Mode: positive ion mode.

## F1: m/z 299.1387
main peaks at m/z 56.9651, 299.1390 [C17H19N2O3+ precursor].
other peaks at m/z 51.0233 [C4H3+], 95.0490 [C6H7O+], 115.0539 [C9H7+], 120.9808, 211.1225 [C14H15N2+], 212.1297 [C14H16N2+•], 225.1013 [C14H13N2O+], 271.1449 [C16H19N2O2+].
ID: Ion formula probably C17H19N2O3+. Another ion of the same compound would help confirm this. (p = 0.58). Retention 8.2 min.

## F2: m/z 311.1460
main peaks at m/z 85.0284 [C4H5O2+], 123.0416 [C5H8NaO2+], 181.0839 [C8H14NaO3+], 311.1471 [C14H24NaO6+ precursor].
other peaks at m/z 55.0545 [C4H7+], 56.9651, 93.0699 [C7H9+], 95.0484 [C6H7O+], 121.0622 [C6H10NaO+], 137.0576 [C6H10NaO2+].
ID: Ion formula probably C14H24NaO6+. A better scan would help confirm this. (p = 0.66). Retention 8.3 min.

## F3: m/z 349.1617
main peaks at m/z 349.1612 [C17H26NaO6+ precursor].
other peaks at m/z 51.9403, 56.9651, 57.9593, 100.9768, 179.0674 [C8H12NaO3+], 235.0948 [C11H16NaO4+].
ID: Ion formula probably C17H26NaO6+. (p = 0.50). Retention 8.5 min.

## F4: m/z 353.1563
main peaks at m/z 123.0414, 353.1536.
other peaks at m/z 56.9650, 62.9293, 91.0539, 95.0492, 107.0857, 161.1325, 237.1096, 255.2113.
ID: Low-mass fragments fit 161.1325 C12H17+, 107.0857 C8H11+, 95.0492 C6H7O+, 91.0539 C7H7+. Commonly read as 91.0539 (benzyl or tropylium), though other structures fit. Retention 8.7 min.

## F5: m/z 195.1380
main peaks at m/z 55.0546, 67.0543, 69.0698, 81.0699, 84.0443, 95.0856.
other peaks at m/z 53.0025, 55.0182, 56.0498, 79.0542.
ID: Low-mass fragments fit 95.0856 C7H11+, 81.0699 C6H9+, 79.0542 C6H7+, 69.0698 C5H9+, 67.0543 C5H7+, 55.0546 C4H7+, 55.0182 C3H3O+. Retention 8.7 min.

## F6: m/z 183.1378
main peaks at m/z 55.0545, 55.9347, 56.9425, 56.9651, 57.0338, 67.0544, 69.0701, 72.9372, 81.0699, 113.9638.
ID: Ion formula probably C11H19O2+. Some main peaks are unassigned, so the spectrum may be mixed. Retention 9.0 min.

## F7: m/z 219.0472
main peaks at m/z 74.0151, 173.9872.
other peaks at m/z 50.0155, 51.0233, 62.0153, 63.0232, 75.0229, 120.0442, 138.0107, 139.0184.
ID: The ion is C12H11O2S+. A better scan would help confirm this. Some main peaks are unassigned, so the spectrum may be mixed. Retention 9.5 min.

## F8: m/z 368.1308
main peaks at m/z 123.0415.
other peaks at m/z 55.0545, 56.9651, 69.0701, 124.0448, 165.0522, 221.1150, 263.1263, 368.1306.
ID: Tentative formulas, best first: C15H23NNaO8+, score 0.66. Top candidate: [M+Na]+ of C15H23NO8. If C15H23NNaO8+: fragments: 263.1263 C13H20NaO4+, 221.1150 C11H18NaO3+, 123.0415 C5H8NaO2+. Retention 10.3 min.

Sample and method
Organism or sample type: Homo sapiens
Instrument: Q Exactive
Clinical group: first episode psychosis
Material: plasma
Data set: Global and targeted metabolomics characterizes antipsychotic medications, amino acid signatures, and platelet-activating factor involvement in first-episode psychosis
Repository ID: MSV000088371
